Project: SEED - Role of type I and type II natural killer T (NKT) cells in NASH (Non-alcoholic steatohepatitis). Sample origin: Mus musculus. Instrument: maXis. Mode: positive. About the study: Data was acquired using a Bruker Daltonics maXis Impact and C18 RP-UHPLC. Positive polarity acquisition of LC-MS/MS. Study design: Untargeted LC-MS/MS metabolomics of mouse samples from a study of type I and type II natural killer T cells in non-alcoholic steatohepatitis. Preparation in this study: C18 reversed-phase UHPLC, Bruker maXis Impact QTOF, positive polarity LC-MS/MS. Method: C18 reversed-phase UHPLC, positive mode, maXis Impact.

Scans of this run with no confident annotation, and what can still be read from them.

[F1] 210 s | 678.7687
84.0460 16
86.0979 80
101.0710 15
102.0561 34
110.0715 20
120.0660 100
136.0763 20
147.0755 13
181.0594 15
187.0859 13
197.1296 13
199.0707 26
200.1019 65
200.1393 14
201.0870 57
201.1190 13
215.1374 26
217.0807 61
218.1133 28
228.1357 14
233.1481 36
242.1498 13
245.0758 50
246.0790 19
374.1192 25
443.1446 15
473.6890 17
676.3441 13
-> Small ions: 136.0763 C8H10NO+, 120.0660 C4H10NO3+, 110.0715 C5H8N3+, 101.0710 C4H9N2O+. Possible markers: 136.0763 (tyrosine immonium), 110.0715 (histidine immonium).

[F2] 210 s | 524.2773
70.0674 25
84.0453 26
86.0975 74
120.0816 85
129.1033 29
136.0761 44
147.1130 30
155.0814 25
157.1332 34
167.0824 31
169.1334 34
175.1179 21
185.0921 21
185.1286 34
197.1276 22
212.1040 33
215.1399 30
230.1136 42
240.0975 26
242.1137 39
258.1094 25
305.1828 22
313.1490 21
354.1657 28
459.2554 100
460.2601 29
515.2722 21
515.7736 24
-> Small ions: 169.1334 C9H17N2O+, 155.0814 C7H11N2O2+, 147.1130 C6H15N2O2+, 136.0761 C8H10NO+. Possible markers: 136.0761 (tyrosine immonium).

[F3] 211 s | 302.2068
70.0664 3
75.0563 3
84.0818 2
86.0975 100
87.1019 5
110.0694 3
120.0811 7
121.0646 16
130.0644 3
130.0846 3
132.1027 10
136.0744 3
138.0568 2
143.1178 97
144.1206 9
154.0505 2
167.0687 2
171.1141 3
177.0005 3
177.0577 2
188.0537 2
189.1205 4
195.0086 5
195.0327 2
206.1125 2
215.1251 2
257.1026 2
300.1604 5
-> C14H28N3O4+; most likely C14H27N3O4 as [M+H]+. No structure assigned. This scan alone may not settle the call.
Assigned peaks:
- m/z 143.1178 C7H15N2O+ loss of C7H13NO3
- m/z 132.1027 C6H14NO2+ loss of C8H14N2O2
- m/z 121.0646 C8H9O+ loss of C6H19N3O3
- m/z 120.0811 C8H10N+ loss of C6H18N2O4
Candidates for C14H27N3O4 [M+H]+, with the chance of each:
- Ala-Leu-Val, CC(C)CC(NC(=O)C(C)N)C(=O)NC(C(=O)O)C(C)C, p=0.11
- Ala-Ile-Val, CCC(C)C(NC(=O)C(C)N)C(=O)NC(C(=O)O)C(C)C, p=0.10
- Leu-Ala-Val, CC(C)CC(N)C(=O)NC(C)C(=O)NC(C(=O)O)C(C)C, p=0.03
- not listed, p=0.76

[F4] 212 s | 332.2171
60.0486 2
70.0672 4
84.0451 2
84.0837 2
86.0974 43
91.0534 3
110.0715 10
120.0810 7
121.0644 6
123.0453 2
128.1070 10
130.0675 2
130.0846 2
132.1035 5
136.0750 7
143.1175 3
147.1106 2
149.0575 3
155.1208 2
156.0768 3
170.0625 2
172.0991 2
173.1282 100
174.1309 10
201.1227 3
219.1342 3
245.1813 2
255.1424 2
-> [M+H]+ of C15H29N3O5; a weak lead is Ser-Ile-Leu, CCC(C)C(NC(=O)C(N)CO)C(=O)NC(CC(C)C)C(=O)O or something close to it.
Assigned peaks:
- m/z 173.1282 C8H17N2O2+ loss of C7H13NO3
- m/z 136.0750 C8H10NO+ loss of C7H20N2O4
- m/z 128.1070 C7H14NO+
- m/z 121.0644 C8H9O+
- m/z 120.0810 C8H10N+
- m/z 110.0715 C5H8N3+
- m/z 86.0974 C5H12N+
Candidates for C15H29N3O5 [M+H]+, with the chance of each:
- Ser-Ile-Ile, CCC(C)C(NC(=O)C(NC(=O)C(N)CO)C(C)CC)C(=O)O, p=0.16
- Ser-Ile-Leu, CCC(C)C(NC(=O)C(N)CO)C(=O)NC(CC(C)C)C(=O)O, p=0.10
- Ser-Leu-Leu, CC(C)CC(NC(=O)C(CC(C)C)NC(=O)C(N)CO)C(=O)O, p=0.04
- Ser-Leu-Ile, CCC(C)C(NC(=O)C(CC(C)C)NC(=O)C(N)CO)C(=O)O, p=0.04
- not listed, p=0.66

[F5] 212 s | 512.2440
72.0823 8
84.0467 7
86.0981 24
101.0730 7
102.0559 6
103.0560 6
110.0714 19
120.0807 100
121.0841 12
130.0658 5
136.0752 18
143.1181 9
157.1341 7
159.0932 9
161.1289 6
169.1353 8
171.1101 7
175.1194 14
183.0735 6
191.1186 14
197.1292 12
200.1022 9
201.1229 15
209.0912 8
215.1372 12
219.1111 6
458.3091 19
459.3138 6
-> Small ions: 161.1289 C7H17N2O2+, 157.1341 C8H17N2O+, 143.1181 C7H15N2O+, 130.0658 C9H8N+, 120.0807 C8H10N+, 110.0714 C5H8N3+. Possible markers: 120.0807 (phenylalanine immonium), 110.0714 (histidine immonium).

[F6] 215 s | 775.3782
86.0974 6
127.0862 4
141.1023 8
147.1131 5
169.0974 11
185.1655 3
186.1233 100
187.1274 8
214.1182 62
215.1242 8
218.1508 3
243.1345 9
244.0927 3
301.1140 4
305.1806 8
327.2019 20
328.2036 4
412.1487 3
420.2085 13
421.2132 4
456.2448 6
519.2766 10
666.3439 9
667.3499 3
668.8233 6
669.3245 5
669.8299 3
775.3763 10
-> Small ions: 169.0974 C8H13N2O2+, 141.1023 C7H13N2O+.

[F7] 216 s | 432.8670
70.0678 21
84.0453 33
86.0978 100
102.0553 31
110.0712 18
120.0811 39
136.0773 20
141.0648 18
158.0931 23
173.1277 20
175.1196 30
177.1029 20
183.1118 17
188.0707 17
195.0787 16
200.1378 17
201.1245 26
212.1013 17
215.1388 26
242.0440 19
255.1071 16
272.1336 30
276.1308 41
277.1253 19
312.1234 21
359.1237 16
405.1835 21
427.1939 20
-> Small ions: 120.0811 C8H10N+, 110.0712 C5H8N3+, 102.0553 C4H8NO2+. Possible markers: 120.0811 (phenylalanine immonium), 110.0712 (histidine immonium).

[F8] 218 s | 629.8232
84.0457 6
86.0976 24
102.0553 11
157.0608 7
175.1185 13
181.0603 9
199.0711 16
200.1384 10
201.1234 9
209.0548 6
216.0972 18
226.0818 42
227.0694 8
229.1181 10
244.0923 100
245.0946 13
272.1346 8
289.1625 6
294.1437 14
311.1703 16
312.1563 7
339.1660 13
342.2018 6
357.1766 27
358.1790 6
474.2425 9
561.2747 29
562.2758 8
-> Small ions: 157.0608 C6H9N2O3+, 102.0553 C4H8NO2+.

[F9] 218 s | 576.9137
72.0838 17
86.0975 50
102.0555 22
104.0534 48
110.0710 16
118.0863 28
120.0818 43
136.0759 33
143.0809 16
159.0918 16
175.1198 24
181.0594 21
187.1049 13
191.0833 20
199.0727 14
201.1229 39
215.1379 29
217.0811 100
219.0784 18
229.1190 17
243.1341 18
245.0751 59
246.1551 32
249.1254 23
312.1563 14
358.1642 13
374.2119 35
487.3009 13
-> Small ions: 159.0918 C10H11N2+, 136.0759 C8H10NO+, 118.0863 C5H12NO2+, 110.0710 C5H8N3+, 102.0555 C4H8NO2+. Possible markers: 159.0918 (tryptophan immonium), 136.0759 (tyrosine immonium), 110.0710 (histidine immonium).

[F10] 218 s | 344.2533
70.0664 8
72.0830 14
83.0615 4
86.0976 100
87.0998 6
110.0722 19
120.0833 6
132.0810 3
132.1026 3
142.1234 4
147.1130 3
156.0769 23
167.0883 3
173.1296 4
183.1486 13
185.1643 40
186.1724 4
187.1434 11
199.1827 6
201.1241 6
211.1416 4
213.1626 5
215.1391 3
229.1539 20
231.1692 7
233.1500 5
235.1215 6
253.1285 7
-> C17H34N3O4+; most likely C17H33N3O4 as [M+H]+. No structure assigned. This scan alone may not settle the call.
Assigned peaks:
- m/z 233.1500 C10H21N2O4+ loss of C7H13N
- m/z 229.1539 C11H21N2O3+ loss of C6H13NO
- m/z 201.1241 C9H17N2O3+ loss of C8H17NO
- m/z 187.1434 C9H19N2O2+ loss of C8H15NO2
- m/z 185.1643 C10H21N2O+ loss of C7H13NO3
- m/z 183.1486 C10H19N2O+ loss of C7H15NO3
- m/z 173.1296 C8H17N2O2+ loss of C9H17NO2
- m/z 156.0769 C6H10N3O2+ loss of C11H24O2
- m/z 142.1234 C8H16NO+
- m/z 110.0722 C5H8N3+

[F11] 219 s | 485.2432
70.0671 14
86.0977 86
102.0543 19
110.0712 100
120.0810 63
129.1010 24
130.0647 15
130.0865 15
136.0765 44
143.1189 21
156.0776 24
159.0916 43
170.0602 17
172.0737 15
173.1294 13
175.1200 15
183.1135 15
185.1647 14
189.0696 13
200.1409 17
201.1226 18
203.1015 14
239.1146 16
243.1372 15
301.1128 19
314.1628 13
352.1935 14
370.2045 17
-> Small ions: 159.0916 C10H11N2+, 130.0865 C6H12NO2+, 130.0647 C9H8N+, 120.0810 C8H10N+, 110.0712 C5H8N3+. Possible markers: 159.0916 (tryptophan immonium), 120.0810 (phenylalanine immonium), 110.0712 (histidine immonium).

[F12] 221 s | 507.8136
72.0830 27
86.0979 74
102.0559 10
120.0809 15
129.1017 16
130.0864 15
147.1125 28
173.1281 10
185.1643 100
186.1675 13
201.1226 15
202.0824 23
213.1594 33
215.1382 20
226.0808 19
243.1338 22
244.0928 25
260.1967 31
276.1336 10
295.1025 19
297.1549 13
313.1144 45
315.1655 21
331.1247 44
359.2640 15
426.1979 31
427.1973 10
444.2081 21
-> Small ions: 147.1125 C6H15N2O2+, 130.0864 C6H12NO2+, 120.0809 C8H10N+. Possible markers: 120.0809 (phenylalanine immonium).

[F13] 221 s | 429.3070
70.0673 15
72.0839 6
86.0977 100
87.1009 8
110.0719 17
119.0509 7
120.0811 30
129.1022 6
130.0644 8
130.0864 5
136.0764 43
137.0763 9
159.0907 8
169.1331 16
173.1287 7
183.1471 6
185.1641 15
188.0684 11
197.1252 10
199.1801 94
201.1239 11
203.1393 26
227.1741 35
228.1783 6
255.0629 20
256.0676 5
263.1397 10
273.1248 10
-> C21H41N4O5+; most likely C21H40N4O5 as [M+H]+. No structure assigned.
Assigned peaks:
- m/z 203.1393 C9H19N2O3+
- m/z 201.1239 C9H17N2O3+
- m/z 199.1801 C11H23N2O+
- m/z 197.1252 C5H17N4O4+
- m/z 185.1641 C10H21N2O+
- m/z 173.1287 C8H17N2O2+
- m/z 169.1331 C9H17N2O+
- m/z 136.0764 C8H10NO+
- m/z 130.0864 C6H12NO2+
- m/z 130.0644 C9H8N+
- m/z 129.1022 C6H13N2O+
- m/z 120.0811 C8H10N+
- m/z 110.0719 C5H8N3+

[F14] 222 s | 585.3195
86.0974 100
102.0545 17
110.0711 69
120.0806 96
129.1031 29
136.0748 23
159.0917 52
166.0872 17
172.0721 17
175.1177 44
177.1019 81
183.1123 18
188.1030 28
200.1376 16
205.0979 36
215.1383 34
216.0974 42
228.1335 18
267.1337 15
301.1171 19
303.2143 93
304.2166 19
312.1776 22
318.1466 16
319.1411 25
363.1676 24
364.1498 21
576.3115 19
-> Small ions: 172.0721 C6H10N3O3+, 159.0917 C10H11N2+, 120.0806 C8H10N+, 110.0711 C5H8N3+, 102.0545 C4H8NO2+. Possible markers: 159.0917 (tryptophan immonium), 120.0806 (phenylalanine immonium), 110.0711 (histidine immonium).

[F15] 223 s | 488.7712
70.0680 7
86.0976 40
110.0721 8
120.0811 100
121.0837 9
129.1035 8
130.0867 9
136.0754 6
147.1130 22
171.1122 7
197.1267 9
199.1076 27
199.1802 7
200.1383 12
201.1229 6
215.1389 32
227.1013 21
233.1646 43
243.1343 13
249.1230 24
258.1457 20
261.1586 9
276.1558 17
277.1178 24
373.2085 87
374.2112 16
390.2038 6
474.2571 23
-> Small ions: 147.1130 C6H15N2O2+, 130.0867 C6H12NO2+, 120.0811 C8H10N+. Possible markers: 120.0811 (phenylalanine immonium).
